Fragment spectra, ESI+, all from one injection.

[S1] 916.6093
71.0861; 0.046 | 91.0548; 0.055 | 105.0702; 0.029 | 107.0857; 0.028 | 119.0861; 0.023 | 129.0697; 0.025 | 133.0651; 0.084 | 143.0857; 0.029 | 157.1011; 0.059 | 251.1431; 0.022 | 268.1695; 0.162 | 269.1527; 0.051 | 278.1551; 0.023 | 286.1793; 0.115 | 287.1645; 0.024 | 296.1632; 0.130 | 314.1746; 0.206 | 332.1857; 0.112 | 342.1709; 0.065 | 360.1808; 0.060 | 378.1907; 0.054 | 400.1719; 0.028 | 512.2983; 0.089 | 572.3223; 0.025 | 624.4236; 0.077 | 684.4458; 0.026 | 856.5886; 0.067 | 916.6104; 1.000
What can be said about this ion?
Neutral losses: C2H4O2 to 856.5886. By mass alone: 157.1011 C12H13+, 143.0857 C11H11+, 129.0697 C10H9+, 119.0861 C9H11+, 107.0857 C8H11+, 105.0702 C8H9+, 91.0548 C7H7+, 71.0861 C5H11+. Often a marker: 91.0548 (benzyl or tropylium); isomers are possible. RT = 603 s

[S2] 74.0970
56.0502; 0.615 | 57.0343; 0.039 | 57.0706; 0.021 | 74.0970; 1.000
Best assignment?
Ion formula probably C4H12N+. RT = 600 s

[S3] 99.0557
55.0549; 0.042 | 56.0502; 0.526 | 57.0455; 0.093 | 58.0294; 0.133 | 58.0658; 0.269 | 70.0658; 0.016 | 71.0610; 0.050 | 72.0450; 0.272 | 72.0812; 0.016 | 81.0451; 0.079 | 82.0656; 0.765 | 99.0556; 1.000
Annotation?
C4H7N2O+; most likely C4H6N2O as [M+H]+. No structure assigned. Estimated probability 0.87. RT = 600 s.
Annotated peaks: m/z 56.0502 C3H6N+ (loss of HNCO); m/z 57.0455 C2H5N2+ (loss of C2H2O); m/z 58.0294 C2H4NO+ (loss of C2H3N); m/z 71.0610 C3H7N2+ (loss of CO); m/z 72.0450 C3H6NO+ (loss of HCN); m/z 81.0451 C4H5N2+ (loss of H2O); m/z 99.0556 C4H7N2O+ (precursor)

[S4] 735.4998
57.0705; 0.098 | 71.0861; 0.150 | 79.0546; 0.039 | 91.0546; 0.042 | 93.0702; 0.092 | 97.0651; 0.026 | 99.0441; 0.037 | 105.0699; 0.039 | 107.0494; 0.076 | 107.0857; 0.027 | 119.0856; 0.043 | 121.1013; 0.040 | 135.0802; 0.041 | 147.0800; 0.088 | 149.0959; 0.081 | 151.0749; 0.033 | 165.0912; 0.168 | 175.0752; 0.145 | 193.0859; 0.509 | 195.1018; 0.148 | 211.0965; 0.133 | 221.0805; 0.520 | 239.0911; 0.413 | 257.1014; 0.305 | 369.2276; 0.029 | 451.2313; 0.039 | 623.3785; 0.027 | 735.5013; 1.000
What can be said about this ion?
By mass alone: 121.1013 C9H13+, 119.0856 C9H11+, 107.0857 C8H11+, 105.0699 C8H9+, 93.0702 C7H9+, 91.0546 C7H7+, 79.0546 C6H7+, 71.0861 C5H11+, 57.0705 C4H9+. RT = 602 s

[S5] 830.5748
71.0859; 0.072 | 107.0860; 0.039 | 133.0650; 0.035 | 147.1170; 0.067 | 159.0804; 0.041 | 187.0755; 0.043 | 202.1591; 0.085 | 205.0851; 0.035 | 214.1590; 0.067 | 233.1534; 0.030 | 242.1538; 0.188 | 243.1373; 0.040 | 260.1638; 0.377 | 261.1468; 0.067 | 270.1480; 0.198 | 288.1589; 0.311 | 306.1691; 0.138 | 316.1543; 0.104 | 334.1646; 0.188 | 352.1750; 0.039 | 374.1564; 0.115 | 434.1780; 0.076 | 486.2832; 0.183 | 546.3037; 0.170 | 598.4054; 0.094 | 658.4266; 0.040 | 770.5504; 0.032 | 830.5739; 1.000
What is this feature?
By mass alone: 147.1170 C11H15+, 107.0860 C8H11+, 71.0859 C5H11+. RT = 603 s

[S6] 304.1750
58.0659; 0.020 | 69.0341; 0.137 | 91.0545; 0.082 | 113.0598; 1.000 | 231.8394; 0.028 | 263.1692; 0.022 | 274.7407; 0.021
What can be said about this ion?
[M+NH4]+ of C14H22O6, probably C=C(C)C(=O)OCCOCCOCCOC(=O)C(=C)C. Estimated probability 0.75. RT = 600 s.
Annotated peaks: m/z 69.0341 C4H5O+ (piece *C(=O)C(=C)C); m/z 91.0545 C7H7+; m/z 113.0598 C6H9O2+ (piece *CCOC(=O)C(=C)C)
Chance of each structure for C14H22O6 [M+NH4]+: 0.75 C=C(C)C(=O)OCCOCCOCCOC(=O)C(=C)C; 0.25 none of these

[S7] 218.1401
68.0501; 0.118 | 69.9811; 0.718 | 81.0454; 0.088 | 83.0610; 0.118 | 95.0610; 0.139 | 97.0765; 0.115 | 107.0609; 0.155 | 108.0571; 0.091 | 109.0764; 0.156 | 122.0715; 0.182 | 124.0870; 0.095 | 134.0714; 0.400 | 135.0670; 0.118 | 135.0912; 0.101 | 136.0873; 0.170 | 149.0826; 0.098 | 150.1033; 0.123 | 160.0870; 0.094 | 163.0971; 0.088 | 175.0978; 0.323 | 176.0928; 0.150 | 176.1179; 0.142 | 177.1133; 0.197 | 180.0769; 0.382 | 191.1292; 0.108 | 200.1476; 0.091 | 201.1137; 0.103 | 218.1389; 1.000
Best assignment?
Ion formula probably C11H16N5+. Estimated probability 0.53. RT = 603 s.
Annotated peaks: m/z 68.0501 C4H6N+; m/z 81.0454 C4H5N2+; m/z 83.0610 C4H7N2+; m/z 95.0610 C5H7N2+; m/z 97.0765 C5H9N2+; m/z 107.0609 C6H7N2+; m/z 108.0571 C5H6N3+; m/z 109.0764 C6H9N2+; m/z 122.0715 C6H8N3+ (loss of C5H8N2); m/z 124.0870 C6H10N3+ (loss of C5H6N2); m/z 134.0714 C7H8N3+ (loss of C4H8N2); m/z 135.0670 C6H7N4+ (loss of C5H9N); m/z 135.0912 C8H11N2+ (loss of C3H5N3); m/z 136.0873 C7H10N3+ (loss of C4H6N2); m/z 149.0826 C7H9N4+ (loss of C4H7N); m/z 150.1033 C8H12N3+ (loss of C3H4N2); m/z 160.0870 C9H10N3+ (loss of C2H6N2); m/z 163.0971 C8H11N4+ (loss of C3H5N); m/z 175.0978 C9H11N4+ (loss of C2H5N); m/z 176.0928 C8H10N5+ (loss of C3H6); m/z 176.1179 C10H14N3+ (loss of CH2N2); m/z 191.1292 C10H15N4+ (loss of HCN); m/z 201.1137 C11H13N4+ (loss of NH3); m/z 218.1389 C11H16N5+ (precursor)

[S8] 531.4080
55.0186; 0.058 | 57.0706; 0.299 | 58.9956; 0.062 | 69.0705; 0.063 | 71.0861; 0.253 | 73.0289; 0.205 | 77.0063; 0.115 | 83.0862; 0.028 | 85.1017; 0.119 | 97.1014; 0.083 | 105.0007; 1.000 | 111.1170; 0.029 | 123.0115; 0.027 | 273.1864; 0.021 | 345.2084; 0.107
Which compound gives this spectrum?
Likely CCCCCCCCCCCCOC(=O)CCSCCC(=O)OCCCCCCC(O)CCCCC or a close isomer (C30H58O5S, [M+H]+). Estimated probability 0.87. RT = 599 s.
Annotated peaks: m/z 55.0186 C3H3O+; m/z 57.0706 C4H9+; m/z 58.9956 C2H3S+; m/z 69.0705 C5H9+; m/z 71.0861 C5H11+; m/z 73.0289 C3H5O2+; m/z 77.0063 C2H5OS+; m/z 85.1017 C6H13+; m/z 97.1014 C7H13+; m/z 105.0007 C3H5O2S+; m/z 345.2084 C18H33O4S+
Chance of each structure for C30H58O5S [M+H]+: 0.30 Didodecyl 3,3'-sulphinylbispropionate, CCCCCCCCCCCCOC(=O)CC[S+]([O-])CCC(=O)OCCCCCCCCCCCC; 0.05 CCCCCCCCCCCCOC(=O)CCSCCC(=O)OCCCCCCC(O)CCCCC; 0.04 CCCCCCCCCCCCOC(=O)CCSCC(O)C(=O)OCCCCCCCCCCCC; 0.03 CC(C)CCCCCCCCCOC(=O)CC[S+]([O-])CCC(=O)OCCCCCCCCCC(C)C (in silico); 0.03 CCCCCCCCCCCCOC(=O)CCSCCC(=O)OCCCCCCCCCCCCO (in silico); 0.55 none of these

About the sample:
Acquired on: Q Exactive Plus
Extract: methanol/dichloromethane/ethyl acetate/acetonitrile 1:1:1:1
State: OK
Setting: city: Harrah
Method: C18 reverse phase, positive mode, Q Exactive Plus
Material: backyard soil
Dataset: Universtiy of Oklahoma USA soils 2019
